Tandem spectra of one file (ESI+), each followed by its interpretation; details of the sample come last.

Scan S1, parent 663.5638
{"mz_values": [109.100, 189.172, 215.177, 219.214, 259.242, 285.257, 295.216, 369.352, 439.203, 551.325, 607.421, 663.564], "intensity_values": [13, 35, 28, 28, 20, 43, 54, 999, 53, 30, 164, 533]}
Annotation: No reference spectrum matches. Formula candidates: C40H75N2O5+ (score 0.19, explains 58%). Elutes at 602 s.

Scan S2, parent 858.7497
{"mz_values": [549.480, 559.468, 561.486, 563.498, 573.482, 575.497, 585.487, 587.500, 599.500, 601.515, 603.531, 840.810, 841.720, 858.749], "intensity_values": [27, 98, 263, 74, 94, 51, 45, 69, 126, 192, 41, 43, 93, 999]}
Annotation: Best ion formula, uncertain: C54H100NO6+. The call may need more than this one scan. Elutes at 610 s.

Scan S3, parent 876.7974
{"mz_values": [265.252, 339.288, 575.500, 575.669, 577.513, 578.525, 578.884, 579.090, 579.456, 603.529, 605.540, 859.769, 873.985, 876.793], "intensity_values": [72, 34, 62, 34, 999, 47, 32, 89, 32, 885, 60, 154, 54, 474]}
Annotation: Composition C55H106NO6+; not identified further. A better scan would help confirm this. Elutes at 636 s.

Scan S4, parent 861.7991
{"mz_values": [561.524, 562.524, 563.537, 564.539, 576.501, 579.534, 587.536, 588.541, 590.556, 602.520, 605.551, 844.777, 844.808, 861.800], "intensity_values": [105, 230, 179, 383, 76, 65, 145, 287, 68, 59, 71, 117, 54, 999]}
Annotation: Best ion formula, uncertain: C55H106NO5+. The selected precursor is its M+1 isotope peak. Elutes at 652 s.

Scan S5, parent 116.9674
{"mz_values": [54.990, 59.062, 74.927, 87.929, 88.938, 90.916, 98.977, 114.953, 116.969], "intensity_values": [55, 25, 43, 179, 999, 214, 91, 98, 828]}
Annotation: Likely inorganic or metal-containing ion. Elutes at 663 s.

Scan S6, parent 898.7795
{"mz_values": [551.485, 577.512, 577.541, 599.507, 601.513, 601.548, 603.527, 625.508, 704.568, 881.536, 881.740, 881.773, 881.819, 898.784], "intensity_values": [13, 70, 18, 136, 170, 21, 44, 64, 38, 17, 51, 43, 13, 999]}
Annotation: Best ion formula, uncertain: C57H104NO6+. A better scan would help confirm this. Elutes at 672 s.

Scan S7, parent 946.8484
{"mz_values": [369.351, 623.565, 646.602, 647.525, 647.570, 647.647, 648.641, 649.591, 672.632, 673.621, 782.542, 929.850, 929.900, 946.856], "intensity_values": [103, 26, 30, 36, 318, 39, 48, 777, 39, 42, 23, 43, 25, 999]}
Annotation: Best ion formula, uncertain: C63H112NO4+. Elutes at 699 s.
Annotated peaks: m/z 369.351 C27H45+; m/z 647.647 C47H83+; m/z 649.591 C45H77O2+; m/z 672.632 C44H82NO3+; m/z 946.856 C63H112NO4+ precursor
Candidates for C63H108O4 [M+NH4]+, with the chance of each: CCCCCC=CCC=CCCCCCCCC(=O)OC(CC=CCCCCCCCC(=O)OC1CCC2(C)C(=CCC3C2CCC2(C)C(C(C)CCCC(C)C)CCC32)C1)CCCCCC (in silico) (0.20); something else (0.80)

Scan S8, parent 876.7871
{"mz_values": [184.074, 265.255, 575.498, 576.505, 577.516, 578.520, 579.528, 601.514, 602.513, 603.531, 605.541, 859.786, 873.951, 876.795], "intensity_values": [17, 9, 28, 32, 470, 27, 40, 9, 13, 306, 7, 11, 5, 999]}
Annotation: Best ion formula, uncertain: C55H104NO6+. Elutes at 726 s.

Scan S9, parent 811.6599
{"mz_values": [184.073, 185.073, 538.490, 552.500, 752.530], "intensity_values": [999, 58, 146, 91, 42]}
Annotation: Probably SM 42:3;O2, C47H91N2O6P, as [M+H]+. Elutes at 768 s.
Annotated peaks: m/z 184.073 C5H15NO4P+

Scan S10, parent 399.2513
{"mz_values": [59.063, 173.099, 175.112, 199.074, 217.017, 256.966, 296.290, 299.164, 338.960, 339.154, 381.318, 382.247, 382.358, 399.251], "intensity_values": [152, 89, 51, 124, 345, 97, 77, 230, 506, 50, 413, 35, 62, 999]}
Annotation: Best ion formula, uncertain: C18H40O7P+. Elutes at 820 s.

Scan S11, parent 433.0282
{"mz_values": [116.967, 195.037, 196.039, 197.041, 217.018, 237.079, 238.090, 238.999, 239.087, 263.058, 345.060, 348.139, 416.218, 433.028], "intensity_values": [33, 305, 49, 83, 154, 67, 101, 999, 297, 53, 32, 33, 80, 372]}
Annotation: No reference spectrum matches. Formula candidates: C13H15N4O9P2+ (score 0.14, explains 86%). Elutes at 933 s.

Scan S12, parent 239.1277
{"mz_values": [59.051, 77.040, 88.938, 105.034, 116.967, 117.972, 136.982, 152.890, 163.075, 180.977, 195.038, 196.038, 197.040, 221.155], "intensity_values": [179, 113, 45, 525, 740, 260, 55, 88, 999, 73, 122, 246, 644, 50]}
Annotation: Ion C13H19O4+, likely [M+H]+ of C13H18O4; structure open. Elutes at 952 s.

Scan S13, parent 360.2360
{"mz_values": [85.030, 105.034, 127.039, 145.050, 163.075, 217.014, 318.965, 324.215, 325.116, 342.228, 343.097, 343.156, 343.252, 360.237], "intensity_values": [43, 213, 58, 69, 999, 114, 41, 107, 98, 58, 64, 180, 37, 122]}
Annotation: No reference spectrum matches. Formula candidates: C18H34NO6+ (score 0.80, explains 45%). If right, neutral C18H33NO6, [M+H]+. If C18H34NO6+: fragment formulas: 342.228 C18H32NO5+, 163.075 C10H11O2+, 145.050 C6H9O4+, 127.039 C6H7O3+, 105.034 C7H5O+. Elutes at 1048 s.

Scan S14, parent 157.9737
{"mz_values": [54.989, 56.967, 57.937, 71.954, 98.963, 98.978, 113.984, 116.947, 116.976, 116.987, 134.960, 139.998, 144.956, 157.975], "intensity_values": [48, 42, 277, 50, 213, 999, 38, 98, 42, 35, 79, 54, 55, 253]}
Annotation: Likely inorganic or metal-containing ion. Elutes at 1067 s.

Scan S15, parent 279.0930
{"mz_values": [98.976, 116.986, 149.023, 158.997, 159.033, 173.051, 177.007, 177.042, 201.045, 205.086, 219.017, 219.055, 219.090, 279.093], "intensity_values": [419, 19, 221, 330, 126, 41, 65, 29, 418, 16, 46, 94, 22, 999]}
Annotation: Composition C18H16OP+; not identified further. Elutes at 1098 s.

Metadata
Organism or sample type: Homo sapiens
Sample metadata: treatment: before aromatase inhibitor therapy; clinical group: no significant arthralgia, stayed on therapy; method: positive mode; time: baseline; material: serum
Study: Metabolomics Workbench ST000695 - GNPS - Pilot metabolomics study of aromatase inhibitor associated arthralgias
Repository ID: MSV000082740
